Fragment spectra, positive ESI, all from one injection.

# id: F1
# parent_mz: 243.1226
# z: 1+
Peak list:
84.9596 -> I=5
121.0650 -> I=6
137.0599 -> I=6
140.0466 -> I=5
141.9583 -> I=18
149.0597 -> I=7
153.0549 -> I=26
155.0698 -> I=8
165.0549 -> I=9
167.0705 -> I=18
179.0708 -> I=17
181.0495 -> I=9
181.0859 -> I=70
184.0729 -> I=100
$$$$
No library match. Tentative formulas, best first: C12H19O5+, score 0.79. Top candidate: [M+H]+ of C12H18O5. If C12H19O5+: main product ions: 181.0859 C10H13O3+, 181.0495 C9H9O4+, 179.0708 C10H11O3+, 167.0705 C9H11O3+, 165.0549 C9H9O3+, 155.0698 C8H11O3+, 153.0549 C8H9O3+, 149.0597 C9H9O2+, 137.0599 C8H9O2+, 121.0650 C8H9O+. Elutes at 459 s.

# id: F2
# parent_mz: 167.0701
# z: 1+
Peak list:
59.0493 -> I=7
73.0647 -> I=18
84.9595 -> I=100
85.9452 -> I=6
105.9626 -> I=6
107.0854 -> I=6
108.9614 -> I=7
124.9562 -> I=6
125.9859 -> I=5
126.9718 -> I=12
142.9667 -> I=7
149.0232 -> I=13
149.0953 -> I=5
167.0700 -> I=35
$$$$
Composition C9H11O3+; not identified further. May be an in-source fragment. Some main peaks are unassigned, so the spectrum may be mixed. Elutes at 460 s.

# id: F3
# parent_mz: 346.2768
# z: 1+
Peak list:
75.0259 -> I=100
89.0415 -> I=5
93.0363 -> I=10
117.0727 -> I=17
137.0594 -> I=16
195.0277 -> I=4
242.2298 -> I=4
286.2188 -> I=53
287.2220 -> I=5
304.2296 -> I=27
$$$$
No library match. Tentative formulas, best first: C19H40NO2S+, score 0.25. Neutral losses: C3H6 to 304.2296. Elutes at 460 s.

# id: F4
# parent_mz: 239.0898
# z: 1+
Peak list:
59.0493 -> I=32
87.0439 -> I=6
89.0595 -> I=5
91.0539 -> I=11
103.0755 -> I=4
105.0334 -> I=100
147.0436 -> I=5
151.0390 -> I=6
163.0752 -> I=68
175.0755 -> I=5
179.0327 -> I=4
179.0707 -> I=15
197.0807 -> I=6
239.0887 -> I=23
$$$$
Tentative composition C10H16NaO5+. This ion alone may not settle the call. Elutes at 460 s.
Fragment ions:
59.0493 C3H7O+
87.0439 C4H7O2+
89.0595 C4H9O2+
91.0539 C7H7+
105.0334 C7H5O+
147.0436 C9H7O2+ (loss of CH9NaO3)
151.0390 C8H7O3+ (loss of C2H9NaO2)
163.0752 C10H11O2+ (loss of H5NaO3)
179.0707 C10H11O3+ (loss of H5NaO2)
197.0807 C10H13O4+ (loss of H3NaO)
239.0887 C10H16NaO5+ (precursor)

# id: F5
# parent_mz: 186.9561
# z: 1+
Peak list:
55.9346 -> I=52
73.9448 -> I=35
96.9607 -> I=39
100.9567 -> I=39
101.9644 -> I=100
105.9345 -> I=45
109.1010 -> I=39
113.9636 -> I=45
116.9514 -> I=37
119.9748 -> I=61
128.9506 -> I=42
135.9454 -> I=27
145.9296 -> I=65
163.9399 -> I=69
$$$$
Reads as inorganic or metal-containing ion. Elutes at 460 s.

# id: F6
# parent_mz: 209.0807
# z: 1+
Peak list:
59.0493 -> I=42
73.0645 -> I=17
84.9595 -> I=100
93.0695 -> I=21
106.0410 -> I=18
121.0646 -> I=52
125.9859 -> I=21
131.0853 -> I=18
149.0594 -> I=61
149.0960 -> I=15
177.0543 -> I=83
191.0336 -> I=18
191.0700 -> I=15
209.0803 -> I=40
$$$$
Composition C11H13O4+; not identified further. Elutes at 460 s.
Structure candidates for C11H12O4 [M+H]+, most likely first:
Sinapaldehyde, COc1cc(C=CC=O)cc(OC)c1O, p=0.19
Methyl ferulate, COC(=O)C=Cc1ccc(O)c(OC)c1, p=0.06
something else, p=0.75
Fragment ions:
59.0493 C3H7O+
73.0645 C4H9O+
93.0695 C7H9+
106.0410 C7H6O+•
121.0646 C8H9O+ (loss of C3H4O3)
131.0853 C10H11+ (loss of CH2O4)
149.0594 C9H9O2+ (loss of C2H4O2)
177.0543 C10H9O3+ (loss of CH4O)
191.0700 C11H11O3+ (loss of H2O)
209.0803 C11H13O4+ (precursor)

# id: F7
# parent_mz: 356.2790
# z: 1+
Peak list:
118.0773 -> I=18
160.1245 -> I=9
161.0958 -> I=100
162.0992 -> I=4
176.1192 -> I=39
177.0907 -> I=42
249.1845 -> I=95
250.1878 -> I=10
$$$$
Tentatively 1,4-bis(2-tert-butylperoxypropan-2-yl)benzene, CC(C)(C)OOC(C)(C)c1ccc(C(C)(C)OOC(C)(C)C)cc1 (C20H34O4, [M+NH4]+). Elutes at 460 s.
Structure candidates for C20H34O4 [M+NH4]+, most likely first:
1,4-bis(2-tert-butylperoxypropan-2-yl)benzene, CC(C)(C)OOC(C)(C)c1ccc(C(C)(C)OOC(C)(C)C)cc1, p=0.57
something else, p=0.43
Fragment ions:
118.0773 C9H10+•
161.0958 C11H13O+
176.1192 C12H16O+•
177.0907 C11H13O2+

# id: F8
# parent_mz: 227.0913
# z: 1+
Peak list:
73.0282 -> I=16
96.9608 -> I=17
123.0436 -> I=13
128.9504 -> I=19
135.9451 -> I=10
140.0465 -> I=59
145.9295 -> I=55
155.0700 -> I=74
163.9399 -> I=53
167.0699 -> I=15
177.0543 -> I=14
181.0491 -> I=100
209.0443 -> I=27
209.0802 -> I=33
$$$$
C11H15O5+; most likely C11H14O5 as [M+H]+. No structure assigned. Elutes at 461 s.
Structure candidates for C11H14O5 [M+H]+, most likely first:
COc1cc(C(=O)CCO)cc(OC)c1O, p=0.38
3-hydroxy-1-(3-hydroxy-4,5-dimethoxyphenyl)propan-1-one, COc1cc(C(=O)CCO)cc(O)c1OC, p=0.05
3,5-dimethoxy-4-ethoxybenzoic acid, CCOc1c(OC)cc(C(=O)O)cc1OC, p=0.04
something else, p=0.53
Fragment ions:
73.0282 C3H5O2+
123.0436 C7H7O2+
140.0465 C7H8O3+•
155.0700 C8H11O3+ (loss of C3H4O2)
167.0699 C9H11O3+ (loss of C2H4O2)
177.0543 C10H9O3+ (loss of CH6O2)
181.0491 C9H9O4+ (loss of C2H6O)
209.0802 C11H13O4+ (loss of H2O)

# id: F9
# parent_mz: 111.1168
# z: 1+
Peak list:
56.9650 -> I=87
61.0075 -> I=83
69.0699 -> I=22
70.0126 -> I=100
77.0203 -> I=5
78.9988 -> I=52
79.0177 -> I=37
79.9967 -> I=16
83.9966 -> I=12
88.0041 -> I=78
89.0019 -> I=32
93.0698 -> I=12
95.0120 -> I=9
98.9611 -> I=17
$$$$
Tentative composition C8H15+. This spectrum alone may not be enough to confirm it. Some main peaks are unassigned, so the spectrum may be mixed. Elutes at 461 s.

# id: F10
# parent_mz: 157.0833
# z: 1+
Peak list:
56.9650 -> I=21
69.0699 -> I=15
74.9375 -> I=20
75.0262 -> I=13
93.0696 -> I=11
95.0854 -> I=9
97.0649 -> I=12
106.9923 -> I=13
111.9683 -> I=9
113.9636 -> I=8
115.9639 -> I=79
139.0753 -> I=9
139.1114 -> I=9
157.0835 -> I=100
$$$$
Composition C6H14NaO3+; not identified further. This ion alone may not settle the call. Some main peaks are unassigned, so the spectrum may be mixed. Elutes at 463 s.

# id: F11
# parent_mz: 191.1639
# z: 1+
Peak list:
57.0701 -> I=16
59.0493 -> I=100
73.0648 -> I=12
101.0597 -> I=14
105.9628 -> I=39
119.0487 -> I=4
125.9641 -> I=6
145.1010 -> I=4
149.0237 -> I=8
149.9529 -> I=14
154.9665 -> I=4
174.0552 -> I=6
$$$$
C10H23O3+; most likely C10H22O3 as [M+H]+. No structure assigned. Class: Organooxygen compounds. Elutes at 463 s.
Structure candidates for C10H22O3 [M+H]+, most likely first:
1-(1-butoxypropan-2-yloxy)propan-2-ol, CCCCOCC(C)OCC(C)O, p=0.18
2-(2-butoxypropoxy)propan-1-ol, CCCCOC(C)COC(C)CO, p=0.05
something else, p=0.77
Fragment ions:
57.0701 C4H9+
59.0493 C3H7O+
73.0648 C4H9O+
101.0597 C5H9O2+ (loss of C5H14O)

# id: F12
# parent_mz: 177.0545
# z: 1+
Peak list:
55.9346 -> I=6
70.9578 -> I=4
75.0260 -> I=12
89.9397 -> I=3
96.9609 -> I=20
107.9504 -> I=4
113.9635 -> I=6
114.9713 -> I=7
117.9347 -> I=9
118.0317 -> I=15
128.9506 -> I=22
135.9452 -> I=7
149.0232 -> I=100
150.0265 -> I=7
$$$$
Tentative composition C10H9O3+. May be an in-source fragment. Elutes at 464 s.
Fragment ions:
149.0232 C8H5O3+ (loss of C2H4)

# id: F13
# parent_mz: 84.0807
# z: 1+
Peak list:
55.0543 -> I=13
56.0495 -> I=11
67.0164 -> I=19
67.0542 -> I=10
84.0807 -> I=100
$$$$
Composition C5H10N+; not identified further. Elutes at 465 s.
Fragment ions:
55.0543 C4H7+ (loss of CH3N)
56.0495 C3H6N+ (loss of C2H4)
67.0542 C5H7+ (loss of NH3)
84.0807 C5H10N+ (precursor)

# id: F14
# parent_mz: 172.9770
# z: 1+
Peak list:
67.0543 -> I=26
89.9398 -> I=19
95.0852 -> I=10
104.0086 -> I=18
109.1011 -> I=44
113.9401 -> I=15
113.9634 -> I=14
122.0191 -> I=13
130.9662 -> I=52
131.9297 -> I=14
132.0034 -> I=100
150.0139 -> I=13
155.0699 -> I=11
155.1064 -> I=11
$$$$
Probably not a sample metabolite as such: iron adduct ion, FeC4H7NO3+. Elutes at 465 s.

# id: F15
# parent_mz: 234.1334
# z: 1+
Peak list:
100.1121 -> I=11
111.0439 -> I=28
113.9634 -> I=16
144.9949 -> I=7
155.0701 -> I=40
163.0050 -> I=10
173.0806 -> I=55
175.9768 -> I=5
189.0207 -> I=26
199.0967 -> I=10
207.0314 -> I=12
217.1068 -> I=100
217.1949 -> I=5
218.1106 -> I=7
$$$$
Tentatively Lactone G (AA-DEG), O=C1CCCCC(=O)OCCOCCO1 (C10H16O5, [M+NH4]+). Elutes at 465 s.
Structure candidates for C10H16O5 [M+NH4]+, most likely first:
Lactone G (AA-DEG), O=C1CCCCC(=O)OCCOCCO1, p=0.53
something else, p=0.47
Fragment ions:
111.0439 C6H7O2+
155.0701 C8H11O3+ (loss of C2H9NO2)
173.0806 C8H13O4+ (loss of C2H7NO)
199.0967 C10H15O4+ (loss of H2O + NH3)
217.1068 C10H17O5+ (loss of NH3)

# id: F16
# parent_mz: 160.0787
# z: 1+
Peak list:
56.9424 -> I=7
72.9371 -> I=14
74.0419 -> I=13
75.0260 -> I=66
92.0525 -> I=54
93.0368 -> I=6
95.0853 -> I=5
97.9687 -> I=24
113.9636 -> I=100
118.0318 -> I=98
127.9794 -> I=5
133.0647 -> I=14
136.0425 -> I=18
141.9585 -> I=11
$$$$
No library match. No confident formula. Neutral losses: C3H6 to 118.0318. Fragments with one fitting formula: 95.0853 C7H11+. Elutes at 466 s.

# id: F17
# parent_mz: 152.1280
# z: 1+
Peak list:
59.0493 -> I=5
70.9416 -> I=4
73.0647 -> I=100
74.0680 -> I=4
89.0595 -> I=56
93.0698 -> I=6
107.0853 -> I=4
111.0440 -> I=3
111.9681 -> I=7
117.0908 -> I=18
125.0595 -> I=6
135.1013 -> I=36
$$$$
Tentatively 2-(2-Ethoxyethoxy)ethanol, CCOCCOCCO (C6H14O3, [M+NH4]+). Elutes at 466 s.
Structure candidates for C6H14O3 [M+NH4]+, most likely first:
2-(2-Ethoxyethoxy)ethanol, CCOCCOCCO, p=0.54
something else, p=0.46
Fragment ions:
59.0493 C3H7O+ (loss of C3H11NO2)
73.0647 C4H9O+ (loss of C2H9NO2)
89.0595 C4H9O2+ (loss of C2H9NO)
117.0908 C6H13O2+ (loss of H2O + NH3)
135.1013 C6H15O3+ (loss of NH3)

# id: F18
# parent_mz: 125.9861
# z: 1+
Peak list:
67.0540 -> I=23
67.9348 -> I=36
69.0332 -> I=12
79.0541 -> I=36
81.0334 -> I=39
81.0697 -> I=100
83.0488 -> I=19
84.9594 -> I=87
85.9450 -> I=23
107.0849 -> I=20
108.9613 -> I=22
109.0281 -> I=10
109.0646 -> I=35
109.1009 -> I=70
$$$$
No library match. No confident formula. Elutes at 467 s.

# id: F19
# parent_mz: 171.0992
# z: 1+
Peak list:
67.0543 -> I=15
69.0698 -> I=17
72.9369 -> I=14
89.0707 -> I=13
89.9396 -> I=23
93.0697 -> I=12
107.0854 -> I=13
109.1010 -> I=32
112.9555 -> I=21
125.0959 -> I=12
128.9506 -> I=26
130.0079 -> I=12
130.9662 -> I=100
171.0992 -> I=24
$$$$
Composition C7H16NaO3+; not identified further. This ion alone may not settle the call. Some main peaks are unassigned, so the spectrum may be mixed. Elutes at 468 s.

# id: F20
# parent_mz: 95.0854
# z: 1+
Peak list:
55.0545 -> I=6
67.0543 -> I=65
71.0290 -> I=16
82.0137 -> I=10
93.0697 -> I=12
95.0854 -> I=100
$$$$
Tentative composition C7H11+. Elutes at 468 s.
Fragment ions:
55.0545 C4H7+ (loss of C3H4)
67.0543 C5H7+ (loss of C2H4)
95.0854 C7H11+ (precursor)

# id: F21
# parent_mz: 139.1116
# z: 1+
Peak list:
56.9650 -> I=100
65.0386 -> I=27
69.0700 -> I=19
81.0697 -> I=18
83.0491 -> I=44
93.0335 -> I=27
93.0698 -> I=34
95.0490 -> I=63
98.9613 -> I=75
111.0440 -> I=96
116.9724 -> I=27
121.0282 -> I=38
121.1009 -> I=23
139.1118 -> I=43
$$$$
Composition C9H15O+; not identified further. Elutes at 469 s.

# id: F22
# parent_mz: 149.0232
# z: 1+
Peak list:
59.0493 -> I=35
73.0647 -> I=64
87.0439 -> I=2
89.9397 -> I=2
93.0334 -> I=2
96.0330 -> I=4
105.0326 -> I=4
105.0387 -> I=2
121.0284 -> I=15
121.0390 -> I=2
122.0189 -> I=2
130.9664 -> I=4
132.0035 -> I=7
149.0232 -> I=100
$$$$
Tentative composition C8H5O3+. May be an in-source fragment. Elutes at 470 s.

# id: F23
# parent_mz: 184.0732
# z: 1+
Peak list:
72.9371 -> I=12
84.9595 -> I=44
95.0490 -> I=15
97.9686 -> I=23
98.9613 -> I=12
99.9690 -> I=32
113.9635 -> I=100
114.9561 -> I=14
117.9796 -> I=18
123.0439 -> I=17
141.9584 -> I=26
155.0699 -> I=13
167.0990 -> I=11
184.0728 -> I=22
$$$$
Tentative composition C5H15NO4P+. This spectrum alone may not be enough to confirm it. Some main peaks are unassigned, so the spectrum may be mixed. Elutes at 472 s.

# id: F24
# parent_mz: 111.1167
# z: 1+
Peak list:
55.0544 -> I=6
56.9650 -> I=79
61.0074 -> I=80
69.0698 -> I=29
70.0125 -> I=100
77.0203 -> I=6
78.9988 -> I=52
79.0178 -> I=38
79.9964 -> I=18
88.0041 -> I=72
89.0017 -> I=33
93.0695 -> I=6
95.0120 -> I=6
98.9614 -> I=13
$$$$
Tentative composition C8H15+. May be an in-source fragment. Some main peaks are unassigned, so the spectrum may be mixed. Elutes at 473 s.

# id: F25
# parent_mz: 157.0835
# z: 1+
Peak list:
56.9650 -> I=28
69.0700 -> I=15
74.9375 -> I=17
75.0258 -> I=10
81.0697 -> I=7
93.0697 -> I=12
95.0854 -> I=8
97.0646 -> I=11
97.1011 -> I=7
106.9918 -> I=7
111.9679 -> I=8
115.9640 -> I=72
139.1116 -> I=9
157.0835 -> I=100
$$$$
Composition C6H14NaO3+; not identified further. This ion alone may not settle the call. Some main peaks are unassigned, so the spectrum may be mixed. Elutes at 473 s.

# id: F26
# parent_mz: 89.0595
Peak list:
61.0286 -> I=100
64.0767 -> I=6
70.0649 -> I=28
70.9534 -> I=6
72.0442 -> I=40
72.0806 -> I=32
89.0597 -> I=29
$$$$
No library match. No confident formula. Neutral losses: C2H4 to 61.0286. Fragments with one fitting formula: 61.0286 C2H5O2+. Elutes at 475 s.

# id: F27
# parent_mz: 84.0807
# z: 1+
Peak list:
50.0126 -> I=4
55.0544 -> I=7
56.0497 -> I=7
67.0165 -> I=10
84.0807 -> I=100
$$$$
C5H10N+; most likely C5H9N as [M+H]+. No structure assigned. Elutes at 475 s.
Structure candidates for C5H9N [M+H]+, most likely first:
2-methyl-1-azabicyclo[1.1.1]pentane, CC1C2CN1C2, p=0.21
1,2,3,6-Tetrahydropyridine, C1=CCNCC1, p=0.10
1-Piperideine, C1=NCCCC1, p=0.07
something else, p=0.62
Fragment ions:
55.0544 C4H7+ (loss of CH3N)
56.0497 C3H6N+ (loss of C2H4)
84.0807 C5H10N+ (precursor)

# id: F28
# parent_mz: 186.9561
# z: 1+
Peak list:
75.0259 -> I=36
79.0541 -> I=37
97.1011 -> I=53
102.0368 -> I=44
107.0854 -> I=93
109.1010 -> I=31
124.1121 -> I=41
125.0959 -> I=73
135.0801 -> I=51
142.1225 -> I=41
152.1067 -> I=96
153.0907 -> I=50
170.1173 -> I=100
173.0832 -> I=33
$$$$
Probably not a sample metabolite as such: iron adduct ion, FeC4H5NO4+. This scan alone may not settle the call. Elutes at 476 s.

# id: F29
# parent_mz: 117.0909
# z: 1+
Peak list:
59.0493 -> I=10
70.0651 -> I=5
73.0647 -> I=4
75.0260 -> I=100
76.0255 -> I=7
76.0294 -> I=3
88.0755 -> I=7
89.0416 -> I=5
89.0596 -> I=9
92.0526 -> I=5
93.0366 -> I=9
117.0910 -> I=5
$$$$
Composition C6H13O2+; not identified further. This scan alone may not settle the call. Some main peaks are unassigned, so the spectrum may be mixed. Elutes at 476 s.

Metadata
Organisms in the study include: Aspergillaceae sp., Meruliaceae sp.
Instrument: Q Exactive Plus
Sample: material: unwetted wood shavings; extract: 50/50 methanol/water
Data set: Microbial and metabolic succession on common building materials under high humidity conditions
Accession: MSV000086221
